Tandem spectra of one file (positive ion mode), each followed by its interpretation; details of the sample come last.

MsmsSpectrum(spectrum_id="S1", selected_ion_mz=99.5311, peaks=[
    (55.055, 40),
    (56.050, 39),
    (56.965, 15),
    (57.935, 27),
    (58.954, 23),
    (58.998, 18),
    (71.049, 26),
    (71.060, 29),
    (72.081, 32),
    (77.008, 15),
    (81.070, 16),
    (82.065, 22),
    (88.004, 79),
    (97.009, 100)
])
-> Not annotated. Elutes at 8.0 min.

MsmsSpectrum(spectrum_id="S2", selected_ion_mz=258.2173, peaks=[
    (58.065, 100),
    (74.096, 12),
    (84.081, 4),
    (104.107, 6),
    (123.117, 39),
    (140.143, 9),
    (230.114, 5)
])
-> Formula candidates: C13H28N3O2+, score 0.80. The first would be C13H27N3O2 as [M+H]+. Under C13H28N3O2+: assigned ions: 140.143 C9H18N+, 123.117 C9H15+, 104.107 C5H14NO+, 84.081 C5H10N+, 74.096 C4H12N+, 58.065 C3H8N+. Elutes at 8.0 min.

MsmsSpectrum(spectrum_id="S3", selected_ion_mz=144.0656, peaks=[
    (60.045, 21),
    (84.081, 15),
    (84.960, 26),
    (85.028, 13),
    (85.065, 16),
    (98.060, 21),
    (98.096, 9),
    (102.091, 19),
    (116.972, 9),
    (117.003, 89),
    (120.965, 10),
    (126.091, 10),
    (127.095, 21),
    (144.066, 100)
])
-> Composition C6H10NO3+; not identified further. This scan alone may not settle the call. Elutes at 8.0 min.

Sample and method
Source: Homo sapiens
Preparation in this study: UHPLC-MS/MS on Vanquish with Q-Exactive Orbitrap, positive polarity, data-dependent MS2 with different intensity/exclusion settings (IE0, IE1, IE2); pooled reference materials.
Sample metadata: material: plasma; method: LC-MS/MS positive, data-dependent MS2 setting IE1
Project: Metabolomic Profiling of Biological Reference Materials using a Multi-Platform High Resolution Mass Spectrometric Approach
Tags: Metabolomics, Biofluid
